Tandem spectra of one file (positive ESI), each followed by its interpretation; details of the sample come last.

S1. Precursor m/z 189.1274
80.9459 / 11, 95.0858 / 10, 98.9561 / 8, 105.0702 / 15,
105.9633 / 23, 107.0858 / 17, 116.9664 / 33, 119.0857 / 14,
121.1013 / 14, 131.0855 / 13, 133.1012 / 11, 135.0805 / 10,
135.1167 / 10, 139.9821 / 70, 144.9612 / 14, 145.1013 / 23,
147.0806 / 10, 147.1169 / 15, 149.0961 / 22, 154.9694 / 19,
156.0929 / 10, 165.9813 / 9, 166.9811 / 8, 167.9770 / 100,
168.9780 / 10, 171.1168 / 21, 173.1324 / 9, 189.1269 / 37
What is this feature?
Ion formula probably C13H17O+. Much of the strong signal is not assigned to this ion. RT 136 s.

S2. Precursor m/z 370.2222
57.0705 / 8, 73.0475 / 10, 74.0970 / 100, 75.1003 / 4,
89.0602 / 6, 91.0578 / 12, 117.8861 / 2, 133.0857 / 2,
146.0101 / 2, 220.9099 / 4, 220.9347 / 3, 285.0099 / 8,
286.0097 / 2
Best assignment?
Ion formula probably C19H32NO6+. Another ion of the same compound would help confirm this. Confidence 0.72. RT 96 s.
Peak formulas, by exact mass: 89.0602: C4H9O2+; 74.0970: C4H12N+; 57.0705: C4H9+

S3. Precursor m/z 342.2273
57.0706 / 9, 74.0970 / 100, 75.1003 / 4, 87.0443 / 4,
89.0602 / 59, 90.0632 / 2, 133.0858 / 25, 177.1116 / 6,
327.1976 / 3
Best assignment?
Ion formula probably C18H32NO5+. Confidence 0.81. RT 97 s.
Peak formulas, by exact mass: 74.0970: C4H12N+; 57.0706: C4H9+

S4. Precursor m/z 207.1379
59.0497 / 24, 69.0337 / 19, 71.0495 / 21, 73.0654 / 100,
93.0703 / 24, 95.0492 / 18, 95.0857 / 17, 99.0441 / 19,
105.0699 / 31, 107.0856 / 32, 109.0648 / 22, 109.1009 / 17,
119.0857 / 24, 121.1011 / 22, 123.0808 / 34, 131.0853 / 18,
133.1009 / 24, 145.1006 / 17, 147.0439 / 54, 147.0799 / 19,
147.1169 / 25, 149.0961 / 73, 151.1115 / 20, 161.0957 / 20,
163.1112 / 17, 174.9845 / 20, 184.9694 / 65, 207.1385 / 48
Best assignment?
Ion C13H19O2+, likely [M+H]+ of C13H18O2; structure open. Confidence 0.79. RT 147 s.
Peak formulas, by exact mass: 207.1385: C13H19O2+ (precursor); 163.1112: C11H15O+ (loss of C2H4O); 161.0957: C11H13O+ (loss of C2H6O); 151.1115: C10H15O+ (loss of C3H4O); 147.0799: C10H11O+ (loss of C3H8O); 123.0808: C8H11O+ (loss of C5H8O); 119.0857: C9H11+ (loss of C4H8O2); 109.1009: C8H13+ (loss of C5H6O2); 109.0648: C7H9O+ (loss of C6H10O); 107.0856: C8H11+ (loss of C5H8O2); 105.0699: C8H9+ (loss of C5H10O2); 99.0441: C5H7O2+ (loss of C8H12); 95.0857: C7H11+ (loss of C6H8O2); 95.0492: C6H7O+ (loss of C7H12O); 93.0703: C7H9+ (loss of C6H10O2); 73.0654: C4H9O+ (loss of C9H10O); 71.0495: C4H7O+ (loss of C9H12O); 69.0337: C4H5O+ (loss of C9H14O); 59.0497: C3H7O+ (loss of C10H12O)

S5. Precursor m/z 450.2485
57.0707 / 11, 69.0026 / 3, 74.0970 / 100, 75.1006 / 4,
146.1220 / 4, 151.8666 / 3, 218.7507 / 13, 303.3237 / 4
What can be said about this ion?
Small ions: 74.0970 C4H12N+. Tentative formulas, best first: C24H36NO7+ 0.20. RT 135 s.

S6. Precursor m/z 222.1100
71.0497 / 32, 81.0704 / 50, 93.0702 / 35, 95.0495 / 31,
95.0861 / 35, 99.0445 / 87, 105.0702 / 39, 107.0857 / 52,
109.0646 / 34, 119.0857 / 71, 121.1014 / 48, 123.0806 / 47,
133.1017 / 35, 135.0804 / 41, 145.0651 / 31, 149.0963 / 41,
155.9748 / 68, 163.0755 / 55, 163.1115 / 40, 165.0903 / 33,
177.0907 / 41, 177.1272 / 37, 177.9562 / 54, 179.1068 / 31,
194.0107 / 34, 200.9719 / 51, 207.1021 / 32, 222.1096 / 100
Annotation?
Ion formula probably C10H17NNaO3+. Another ion of the same compound would help confirm this. Confidence 0.80. RT 99 s.
Peak formulas, by exact mass: 222.1096: C10H17NNaO3+ (precursor); 165.0903: C10H13O2+ (loss of H4NNaO); 163.0755: C10H11O2+ (loss of H6NNaO); 145.0651: C10H9O+ (loss of H8NNaO2); 135.0804: C9H11O+ (loss of CH6NNaO2); 123.0806: C8H11O+ (loss of C2H6NNaO2); 119.0857: C9H11+ (loss of CH6NNaO3); 109.0646: C7H9O+ (loss of C3H8NNaO2); 107.0857: C8H11+ (loss of C2H6NNaO3); 105.0702: C8H9+ (loss of C2H8NNaO3); 99.0445: C5H7O2+ (loss of C5H10NNaO); 95.0861: C7H11+ (loss of C3H6NNaO3); 95.0495: C6H7O+ (loss of C4H10NNaO2); 93.0702: C7H9+ (loss of C3H8NNaO3); 81.0704: C6H9+ (loss of C4H8NNaO3); 71.0497: C4H7O+ (loss of C6H10NNaO2)

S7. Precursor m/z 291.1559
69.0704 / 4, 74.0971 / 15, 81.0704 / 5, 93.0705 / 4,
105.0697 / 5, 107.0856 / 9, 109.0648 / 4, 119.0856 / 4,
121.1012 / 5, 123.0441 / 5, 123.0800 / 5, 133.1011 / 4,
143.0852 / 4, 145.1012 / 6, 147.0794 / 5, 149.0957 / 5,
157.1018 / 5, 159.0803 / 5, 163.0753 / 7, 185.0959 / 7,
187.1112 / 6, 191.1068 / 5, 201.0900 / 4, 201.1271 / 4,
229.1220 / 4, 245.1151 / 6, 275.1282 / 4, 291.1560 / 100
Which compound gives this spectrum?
Ion C15H24NaO4+, likely [M+Na]+ of C15H24O4; structure open. Another ion of the same compound would help confirm this. Confidence 0.86. RT 143 s.
Peak formulas, by exact mass: 291.1560: C15H24NaO4+ (precursor); 245.1151: C13H18NaO3+ (loss of C2H6O); 201.1271: C14H17O+ (loss of CH7NaO3); 191.1068: C12H15O2+ (loss of C3H9NaO2); 187.1112: C13H15O+ (loss of C2H9NaO3); 185.0959: C13H13O+ (loss of C2H11NaO3); 163.0753: C10H11O2+ (loss of C5H13NaO2); 159.0803: C11H11O+ (loss of C4H13NaO3); 143.0852: C11H11+ (loss of C4H13NaO4); 123.0800: C8H11O+ (loss of C7H13NaO3); 123.0441: C7H7O2+ (loss of C8H17NaO2); 119.0856: C9H11+ (loss of C6H13NaO4); 109.0648: C7H9O+ (loss of C8H15NaO3); 107.0856: C8H11+ (loss of C7H13NaO4); 105.0697: C8H9+ (loss of C7H15NaO4); 93.0705: C7H9+ (loss of C8H15NaO4); 81.0704: C6H9+; 69.0704: C5H9+

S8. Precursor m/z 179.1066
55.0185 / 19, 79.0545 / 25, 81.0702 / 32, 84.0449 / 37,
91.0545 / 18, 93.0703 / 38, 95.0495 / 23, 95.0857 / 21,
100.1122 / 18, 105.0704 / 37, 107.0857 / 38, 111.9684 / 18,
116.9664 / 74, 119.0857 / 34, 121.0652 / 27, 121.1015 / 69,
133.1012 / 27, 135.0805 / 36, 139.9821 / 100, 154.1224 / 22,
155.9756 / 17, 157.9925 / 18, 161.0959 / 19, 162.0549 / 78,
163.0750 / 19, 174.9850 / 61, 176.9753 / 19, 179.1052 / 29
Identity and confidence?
Ion C11H15O2+, likely [M+H]+ of C11H14O2; structure open. Confidence 0.90. RT 111 s.
Peak formulas, by exact mass: 179.1052: C11H15O2+ (precursor); 163.0750: C10H11O2+ (loss of CH4); 161.0959: C11H13O+ (loss of H2O); 135.0805: C9H11O+ (loss of C2H4O); 121.0652: C8H9O+ (loss of C3H6O); 119.0857: C9H11+ (loss of C2H4O2); 107.0857: C8H11+ (loss of C3H4O2); 105.0704: C8H9+ (loss of C3H6O2); 95.0857: C7H11+ (loss of C4H4O2); 95.0495: C6H7O+ (loss of C5H8O); 93.0703: C7H9+ (loss of C4H6O2); 91.0545: C7H7+ (loss of C4H8O2); 81.0702: C6H9+ (loss of C5H6O2); 79.0545: C6H7+ (loss of C5H8O2); 55.0185: C3H3O+ (loss of C8H12O)

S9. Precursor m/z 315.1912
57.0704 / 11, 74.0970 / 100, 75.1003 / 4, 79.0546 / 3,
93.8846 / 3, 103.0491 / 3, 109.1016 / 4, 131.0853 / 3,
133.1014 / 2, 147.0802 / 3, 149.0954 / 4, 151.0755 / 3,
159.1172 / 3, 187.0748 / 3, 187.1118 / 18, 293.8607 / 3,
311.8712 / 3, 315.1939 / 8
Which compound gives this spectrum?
Ion formula probably C15H27N2O5+. Confidence 0.54. RT 61 s.
Peak formulas, by exact mass: 315.1939: C15H27N2O5+ (precursor); 187.1118: C13H15O+ (loss of C2H12N2O4); 74.0970: C4H12N+; 57.0704: C4H9+

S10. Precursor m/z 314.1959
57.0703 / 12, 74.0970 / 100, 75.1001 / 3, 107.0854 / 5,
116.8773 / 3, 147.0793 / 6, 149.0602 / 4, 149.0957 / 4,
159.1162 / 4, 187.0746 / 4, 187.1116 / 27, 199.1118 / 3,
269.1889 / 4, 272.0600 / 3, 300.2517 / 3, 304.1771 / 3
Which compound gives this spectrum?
Ion formula probably C16H28NO5+. Confidence 0.79. RT 67 s.
Peak formulas, by exact mass: 187.1116: C13H15O+ (loss of C3H13NO4); 107.0854: C8H11+; 57.0703: C4H9+

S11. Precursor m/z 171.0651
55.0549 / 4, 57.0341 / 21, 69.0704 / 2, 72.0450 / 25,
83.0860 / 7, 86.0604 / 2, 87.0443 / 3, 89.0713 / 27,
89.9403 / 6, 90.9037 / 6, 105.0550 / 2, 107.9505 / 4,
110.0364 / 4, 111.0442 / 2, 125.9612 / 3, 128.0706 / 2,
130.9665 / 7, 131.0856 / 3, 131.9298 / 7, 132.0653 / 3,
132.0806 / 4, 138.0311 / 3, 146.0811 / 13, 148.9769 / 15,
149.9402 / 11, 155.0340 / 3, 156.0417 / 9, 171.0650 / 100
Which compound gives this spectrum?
Ion formula probably C8H11O4+. RT 83 s.

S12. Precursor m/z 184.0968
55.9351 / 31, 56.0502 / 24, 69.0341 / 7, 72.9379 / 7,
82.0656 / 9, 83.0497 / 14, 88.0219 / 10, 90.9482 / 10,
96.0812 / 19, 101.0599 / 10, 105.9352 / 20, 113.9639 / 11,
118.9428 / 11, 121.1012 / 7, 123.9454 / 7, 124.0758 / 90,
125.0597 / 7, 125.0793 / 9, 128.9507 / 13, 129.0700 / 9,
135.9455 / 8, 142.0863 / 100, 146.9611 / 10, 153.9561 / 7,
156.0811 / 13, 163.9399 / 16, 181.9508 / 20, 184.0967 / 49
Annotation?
Ion C9H14NO3+, likely [M+H]+ of C9H13NO3; structure open. Confidence 0.83. RT 121 s.
Peak formulas, by exact mass: 184.0967: C9H14NO3+ (precursor); 142.0863: C7H12NO2+ (loss of C2H2O); 125.0597: C7H9O2+ (loss of C2H5NO); 124.0758: C7H10NO+ (loss of C2H4O2); 101.0599: C5H9O2+ (loss of C4H5NO); 96.0812: C6H10N+ (loss of C3H4O3); 83.0497: C5H7O+ (loss of C4H7NO2); 82.0656: C5H8N+ (loss of C4H6O3); 69.0341: C4H5O+ (loss of C5H9NO2); 56.0502: C3H6N+ (loss of C6H8O3)
Possible structures for C9H13NO3 [M+H]+ (probability): 0.15 (3-oxo-8-azabicyclo[3.2.1]octan-6-yl) acetate, CC(=O)OC1CC2CC(=O)CC1N2; 0.85 not listed

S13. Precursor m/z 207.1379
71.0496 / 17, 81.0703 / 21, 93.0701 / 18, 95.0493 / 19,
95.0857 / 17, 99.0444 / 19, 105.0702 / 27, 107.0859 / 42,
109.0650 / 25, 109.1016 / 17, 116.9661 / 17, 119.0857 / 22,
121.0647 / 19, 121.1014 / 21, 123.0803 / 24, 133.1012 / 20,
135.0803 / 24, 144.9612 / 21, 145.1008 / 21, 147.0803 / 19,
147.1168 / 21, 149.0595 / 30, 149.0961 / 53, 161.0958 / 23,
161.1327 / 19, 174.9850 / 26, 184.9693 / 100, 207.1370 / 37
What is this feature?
Ion C13H19O2+, likely [M+H]+ of C13H18O2; structure open. Confidence 1.00. RT 119 s.
Peak formulas, by exact mass: 207.1370: C13H19O2+ (precursor); 161.1327: C12H17+ (loss of CH2O2); 161.0958: C11H13O+ (loss of C2H6O); 149.0595: C9H9O2+ (loss of C4H10); 147.0803: C10H11O+ (loss of C3H8O); 135.0803: C9H11O+ (loss of C4H8O); 123.0803: C8H11O+ (loss of C5H8O); 121.0647: C8H9O+ (loss of C5H10O); 119.0857: C9H11+ (loss of C4H8O2); 109.1016: C8H13+ (loss of C5H6O2); 109.0650: C7H9O+ (loss of C6H10O); 107.0859: C8H11+ (loss of C5H8O2); 105.0702: C8H9+ (loss of C5H10O2); 99.0444: C5H7O2+ (loss of C8H12); 95.0857: C7H11+ (loss of C6H8O2); 95.0493: C6H7O+ (loss of C7H12O); 93.0701: C7H9+ (loss of C6H10O2); 81.0703: C6H9+ (loss of C7H10O2); 71.0496: C4H7O+ (loss of C9H12O)
Possible structures for C13H18O2 [M+H]+ (probability): 0.17 CC1=CCC2(O1)C(C)=CC(=O)CC2(C)C; 0.08 CC(=O)C=C=C1C(C)=CC(O)CC1(C)C; 0.04 4-Oxo-b-ionone, CC(=O)C=CC1=C(C)C(=O)CCC1(C)C; 0.71 not listed

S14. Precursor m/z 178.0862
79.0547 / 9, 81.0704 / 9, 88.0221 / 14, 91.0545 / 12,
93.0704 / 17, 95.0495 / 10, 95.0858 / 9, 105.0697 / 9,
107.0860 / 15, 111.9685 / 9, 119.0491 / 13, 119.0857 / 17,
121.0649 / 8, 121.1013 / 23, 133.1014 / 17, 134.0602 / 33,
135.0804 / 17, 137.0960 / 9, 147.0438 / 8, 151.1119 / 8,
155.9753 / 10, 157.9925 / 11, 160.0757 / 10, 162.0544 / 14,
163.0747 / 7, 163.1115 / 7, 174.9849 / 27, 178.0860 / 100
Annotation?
Ion C10H12NO2+, likely [M+H]+ of C10H11NO2; structure open. Confidence 0.81. RT 108 s.
Peak formulas, by exact mass: 178.0860: C10H12NO2+ (precursor); 162.0544: C9H8NO2+ (loss of CH4); 160.0757: C10H10NO+ (loss of H2O); 147.0438: C9H7O2+ (loss of CH5N); 135.0804: C9H11O+ (loss of HNCO); 134.0602: C8H8NO+ (loss of C2H4O); 121.0649: C8H9O+ (loss of C2H3NO); 119.0857: C9H11+ (loss of CHNO2); 119.0491: C8H7O+ (loss of C2H5NO); 107.0860: C8H11+ (loss of C2HNO2); 105.0697: C8H9+ (loss of C2H3NO2); 95.0858: C7H11+ (loss of C3HNO2); 95.0495: C6H7O+ (loss of C4H5NO); 93.0704: C7H9+ (loss of C3H3NO2); 91.0545: C7H7+ (loss of C3H5NO2); 81.0704: C6H9+ (loss of C4H3NO2); 79.0547: C6H7+ (loss of C4H5NO2)

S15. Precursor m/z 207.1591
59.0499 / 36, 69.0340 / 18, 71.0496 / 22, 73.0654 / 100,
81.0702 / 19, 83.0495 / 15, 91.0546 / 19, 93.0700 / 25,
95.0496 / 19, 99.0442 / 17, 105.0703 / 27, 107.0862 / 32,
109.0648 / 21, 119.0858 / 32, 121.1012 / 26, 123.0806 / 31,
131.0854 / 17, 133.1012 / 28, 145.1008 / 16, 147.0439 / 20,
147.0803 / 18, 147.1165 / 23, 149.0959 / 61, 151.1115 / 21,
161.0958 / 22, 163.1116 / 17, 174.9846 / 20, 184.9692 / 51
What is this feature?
Ion formula probably C10H23O4+. Confidence 0.59. RT 145 s.
Peak formulas, by exact mass: 123.0806: C8H11O+ (loss of C2H12O3); 119.0858: C9H11+ (loss of CH12O4); 109.0648: C7H9O+ (loss of C3H14O3); 107.0862: C8H11+ (loss of C2H12O4); 105.0703: C8H9+ (loss of C2H14O4); 99.0442: C5H7O2+ (loss of C5H16O2); 95.0496: C6H7O+ (loss of C4H16O3); 93.0700: C7H9+ (loss of C3H14O4); 91.0546: C7H7+ (loss of C3H16O4); 83.0495: C5H7O+ (loss of C5H16O3); 81.0702: C6H9+ (loss of C4H14O4); 73.0654: C4H9O+ (loss of C6H14O3); 71.0496: C4H7O+ (loss of C6H16O3); 69.0340: C4H5O+ (loss of C6H18O3); 59.0499: C3H7O+ (loss of C7H16O3)
Possible structures for C10H22O4 [M+H]+ (probability): 0.14 COCC(C)OCC(C)OCC(C)O; 0.04 2-[2-(2-methoxypropoxy)propoxy]propan-1-ol, COC(C)COC(C)COC(C)CO; 0.82 not listed

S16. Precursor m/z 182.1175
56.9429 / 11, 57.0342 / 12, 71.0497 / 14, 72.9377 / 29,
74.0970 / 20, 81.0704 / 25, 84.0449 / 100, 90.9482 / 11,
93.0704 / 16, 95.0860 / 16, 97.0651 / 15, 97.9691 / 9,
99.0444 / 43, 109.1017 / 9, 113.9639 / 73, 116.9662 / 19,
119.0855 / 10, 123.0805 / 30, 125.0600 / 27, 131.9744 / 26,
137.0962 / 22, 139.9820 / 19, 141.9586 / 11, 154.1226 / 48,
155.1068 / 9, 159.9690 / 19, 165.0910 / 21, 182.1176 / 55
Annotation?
Ion C10H16NO2+, likely [M+H]+ of C10H15NO2; structure open. Confidence 0.85. RT 87 s.
Peak formulas, by exact mass: 182.1176: C10H16NO2+ (precursor); 165.0910: C10H13O2+ (loss of NH3); 155.1068: C9H15O2+ (loss of HCN); 154.1226: C9H16NO+ (loss of CO); 137.0962: C9H13O+ (loss of CH3NO); 125.0600: C7H9O2+ (loss of C3H7N); 123.0805: C8H11O+ (loss of C2H5NO); 119.0855: C9H11+ (loss of CH5NO2); 109.1017: C8H13+ (loss of C2H3NO2); 99.0444: C5H7O2+ (loss of C5H9N); 97.0651: C6H9O+ (loss of C4H7NO); 95.0860: C7H11+ (loss of C3H5NO2); 93.0704: C7H9+ (loss of C3H7NO2); 84.0449: C4H6NO+ (loss of C6H10O); 81.0704: C6H9+ (loss of C4H7NO2); 74.0970: C4H12N+ (loss of C6H4O2); 71.0497: C4H7O+ (loss of C6H9NO); 57.0342: C3H5O+ (loss of C7H11NO)

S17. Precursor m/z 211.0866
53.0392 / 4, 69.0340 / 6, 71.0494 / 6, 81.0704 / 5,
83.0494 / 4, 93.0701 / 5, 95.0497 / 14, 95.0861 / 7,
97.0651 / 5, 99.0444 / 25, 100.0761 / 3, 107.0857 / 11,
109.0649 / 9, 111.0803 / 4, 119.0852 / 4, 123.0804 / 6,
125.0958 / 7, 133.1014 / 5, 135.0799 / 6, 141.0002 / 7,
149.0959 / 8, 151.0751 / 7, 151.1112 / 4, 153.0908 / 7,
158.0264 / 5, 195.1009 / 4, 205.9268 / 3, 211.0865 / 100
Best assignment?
Ion formula probably C13H11N2O+. This spectrum alone may not be enough to confirm it. RT 98 s.

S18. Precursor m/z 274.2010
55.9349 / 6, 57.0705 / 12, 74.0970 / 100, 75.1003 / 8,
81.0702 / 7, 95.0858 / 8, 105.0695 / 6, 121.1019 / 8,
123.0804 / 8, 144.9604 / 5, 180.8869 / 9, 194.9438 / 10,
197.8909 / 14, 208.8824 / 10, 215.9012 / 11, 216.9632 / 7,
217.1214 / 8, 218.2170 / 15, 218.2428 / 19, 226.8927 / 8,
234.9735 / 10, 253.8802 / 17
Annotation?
Ion formula probably C14H28NO4+. Confidence 0.82. RT 36 s.
Peak formulas, by exact mass: 123.0804: C8H11O+ (loss of C6H17NO3); 105.0695: C8H9+ (loss of C6H19NO4); 95.0858: C7H11+ (loss of C7H17NO4); 81.0702: C6H9+ (loss of C8H19NO4); 74.0970: C4H12N+; 57.0705: C4H9+

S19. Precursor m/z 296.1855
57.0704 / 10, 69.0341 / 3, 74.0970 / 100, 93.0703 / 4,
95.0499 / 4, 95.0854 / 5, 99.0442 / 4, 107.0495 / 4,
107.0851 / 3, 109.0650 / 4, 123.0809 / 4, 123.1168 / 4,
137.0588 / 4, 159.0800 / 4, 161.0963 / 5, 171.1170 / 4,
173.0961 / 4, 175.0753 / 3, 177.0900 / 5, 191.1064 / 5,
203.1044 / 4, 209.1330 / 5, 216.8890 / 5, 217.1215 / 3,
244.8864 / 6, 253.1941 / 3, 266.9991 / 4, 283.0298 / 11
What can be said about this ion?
Ion C16H26NO4+, likely [M+H]+ of C16H25NO4; structure open. Confidence 0.71. RT 129 s.
Peak formulas, by exact mass: 191.1064: C12H15O2+ (loss of C4H11NO2); 161.0963: C11H13O+ (loss of C5H13NO3); 159.0800: C11H11O+ (loss of C5H15NO3); 123.0809: C8H11O+ (loss of C8H15NO3); 95.0854: C7H11+; 93.0703: C7H9+; 74.0970: C4H12N+; 57.0704: C4H9+

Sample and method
Source given for the study: environmental samples
MS platform: Q Exactive HF
Preparation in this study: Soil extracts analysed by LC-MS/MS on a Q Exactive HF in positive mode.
This injection: material: forest soil; setting: forest; method: positive mode LC-MS/MS, Q Exactive HF
Study: Tuebingen Forest Soil Meta-Metabolome
MassIVE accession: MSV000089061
